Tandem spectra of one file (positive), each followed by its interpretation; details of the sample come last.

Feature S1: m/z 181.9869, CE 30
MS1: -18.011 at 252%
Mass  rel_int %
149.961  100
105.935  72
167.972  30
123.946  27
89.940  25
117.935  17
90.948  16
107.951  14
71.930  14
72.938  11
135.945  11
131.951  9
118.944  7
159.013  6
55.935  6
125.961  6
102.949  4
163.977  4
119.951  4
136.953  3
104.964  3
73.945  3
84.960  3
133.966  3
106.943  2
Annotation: Likely inorganic or metal-containing ion. tR 1648 s.

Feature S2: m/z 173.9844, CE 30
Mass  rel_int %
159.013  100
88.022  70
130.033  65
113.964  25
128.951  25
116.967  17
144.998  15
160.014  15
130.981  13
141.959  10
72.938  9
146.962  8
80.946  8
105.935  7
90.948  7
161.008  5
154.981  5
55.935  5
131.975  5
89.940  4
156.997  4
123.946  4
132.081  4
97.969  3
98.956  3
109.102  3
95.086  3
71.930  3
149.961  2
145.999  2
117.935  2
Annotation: Likely inorganic or metal-containing ion. A better scan would help confirm this. tR 1647 s.

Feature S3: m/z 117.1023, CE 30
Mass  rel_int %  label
72.045  100  C3H6NO+
84.960  61
70.066  43  C4H8N+
88.076  41  C4H10NO+
84.045  23
71.050  8  C4H7O+
56.051  7  C3H6N+
74.968  6
Annotation: Ion C5H13N2O+, likely [M+H]+ of C5H12N2O; structure open. The spectrum may be mixed. tR 1648 s.
Ranked candidates for C5H12N2O [M+H]+: 0.56 Tetramethylurea, CN(C)C(=O)N(C)C; 0.44 something else

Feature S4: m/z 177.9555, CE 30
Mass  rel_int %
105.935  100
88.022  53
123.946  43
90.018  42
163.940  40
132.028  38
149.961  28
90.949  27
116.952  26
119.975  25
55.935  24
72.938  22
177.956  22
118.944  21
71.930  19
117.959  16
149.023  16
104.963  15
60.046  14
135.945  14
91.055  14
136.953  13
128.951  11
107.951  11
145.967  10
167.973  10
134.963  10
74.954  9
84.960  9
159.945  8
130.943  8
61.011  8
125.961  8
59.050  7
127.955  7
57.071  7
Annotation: Likely inorganic or metal-containing ion. tR 1646 s.

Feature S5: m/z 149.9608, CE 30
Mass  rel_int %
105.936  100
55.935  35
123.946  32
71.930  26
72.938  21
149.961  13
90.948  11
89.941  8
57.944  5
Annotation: Likely inorganic or metal-containing ion. tR 1648 s.

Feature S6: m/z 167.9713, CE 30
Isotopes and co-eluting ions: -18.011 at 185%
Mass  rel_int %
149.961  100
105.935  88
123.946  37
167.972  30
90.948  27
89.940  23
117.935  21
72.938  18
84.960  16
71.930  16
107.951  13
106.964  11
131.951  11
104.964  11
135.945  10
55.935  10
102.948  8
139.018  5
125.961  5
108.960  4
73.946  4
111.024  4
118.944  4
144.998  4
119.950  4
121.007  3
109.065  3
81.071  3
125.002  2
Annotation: Likely inorganic or metal-containing ion. tR 1646 s.

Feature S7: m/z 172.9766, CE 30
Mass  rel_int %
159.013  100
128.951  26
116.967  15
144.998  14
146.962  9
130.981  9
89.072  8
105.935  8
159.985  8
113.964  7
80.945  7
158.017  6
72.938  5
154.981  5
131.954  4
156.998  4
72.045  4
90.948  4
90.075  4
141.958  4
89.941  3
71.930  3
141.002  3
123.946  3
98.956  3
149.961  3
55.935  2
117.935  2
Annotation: Likely inorganic or metal-containing ion. tR 1647 s.

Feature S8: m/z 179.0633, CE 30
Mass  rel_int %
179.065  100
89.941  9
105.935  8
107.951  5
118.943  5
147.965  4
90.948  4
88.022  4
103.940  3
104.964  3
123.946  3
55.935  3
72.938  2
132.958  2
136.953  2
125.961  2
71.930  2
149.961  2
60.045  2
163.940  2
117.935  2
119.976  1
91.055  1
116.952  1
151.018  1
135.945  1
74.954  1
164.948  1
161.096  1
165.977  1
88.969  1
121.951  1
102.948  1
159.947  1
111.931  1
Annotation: Likely inorganic or metal-containing ion. tR 1648 s.

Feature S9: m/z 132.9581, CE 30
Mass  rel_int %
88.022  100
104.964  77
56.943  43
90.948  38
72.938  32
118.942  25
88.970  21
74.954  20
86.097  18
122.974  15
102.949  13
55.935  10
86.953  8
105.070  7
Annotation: Likely inorganic or metal-containing ion. The spectrum may be mixed. tR 1646 s.

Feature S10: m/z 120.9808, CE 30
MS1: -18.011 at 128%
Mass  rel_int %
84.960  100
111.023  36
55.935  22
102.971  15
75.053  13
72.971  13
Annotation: Likely inorganic or metal-containing ion. A better scan would help confirm this. tR 1645 s.

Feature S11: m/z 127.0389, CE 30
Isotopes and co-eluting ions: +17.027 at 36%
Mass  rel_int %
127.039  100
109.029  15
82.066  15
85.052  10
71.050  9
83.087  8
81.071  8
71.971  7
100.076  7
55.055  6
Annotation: Tentative composition C6H7O3+. tR 1645 s.

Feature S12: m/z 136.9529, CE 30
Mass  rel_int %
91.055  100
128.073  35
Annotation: Probably not a sample metabolite as such: iron adduct ion, FeCH5O4+. A better scan would help confirm this. tR 1645 s.

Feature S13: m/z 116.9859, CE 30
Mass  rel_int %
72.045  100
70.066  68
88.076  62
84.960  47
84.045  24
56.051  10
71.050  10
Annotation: Losses from the precursor: CH4O to 84.960. tR 1646 s.

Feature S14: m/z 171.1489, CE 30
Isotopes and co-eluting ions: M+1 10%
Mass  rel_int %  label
171.149  100  C9H19N2O+ precursor
89.072  44  C3H9N2O+
72.045  18  C3H6NO+
83.086  4  C6H11+
157.018  3
92.050  2  C6H6N+
93.058  2
158.017  1
55.055  1
Annotation: Tentatively 3-Cyclohexyl-1,1-dimethylurea, CN(C)C(=O)NC1CCCCC1 (C9H18N2O, [M+H]+). tR 1647 s.
Ranked candidates for C9H18N2O [M+H]+: 0.65 3-Cyclohexyl-1,1-dimethylurea, CN(C)C(=O)NC1CCCCC1; 0.35 something else

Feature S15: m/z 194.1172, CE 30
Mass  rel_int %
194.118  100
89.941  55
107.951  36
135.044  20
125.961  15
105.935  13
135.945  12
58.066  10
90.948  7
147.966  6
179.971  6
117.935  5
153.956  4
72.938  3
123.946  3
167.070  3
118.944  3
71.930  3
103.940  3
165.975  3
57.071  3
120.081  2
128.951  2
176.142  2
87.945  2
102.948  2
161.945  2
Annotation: Tentative composition C11H16NO2+. Much of the strong signal is not assigned to this ion. The spectrum may be mixed. tR 1645 s.

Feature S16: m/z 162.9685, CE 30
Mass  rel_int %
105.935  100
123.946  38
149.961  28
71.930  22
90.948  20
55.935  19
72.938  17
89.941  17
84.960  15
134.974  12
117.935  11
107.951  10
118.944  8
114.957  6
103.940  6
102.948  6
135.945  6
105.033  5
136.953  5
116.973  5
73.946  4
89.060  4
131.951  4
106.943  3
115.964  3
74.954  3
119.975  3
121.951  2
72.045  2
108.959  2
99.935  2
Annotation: Likely inorganic or metal-containing ion. tR 1647 s.

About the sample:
Organism: Homo sapiens
Acquired on: Agilent 6545 QTOF
Sample: material: breast cancer cells; genotype: control (empty vector); extract: 80% methanol; strain: MDA-MB-231; chromatography: Reversed phase; Agilent InfityLab Poroshell 120 SB-C18 (100 x 2.1mm, 2.7um)
Dataset: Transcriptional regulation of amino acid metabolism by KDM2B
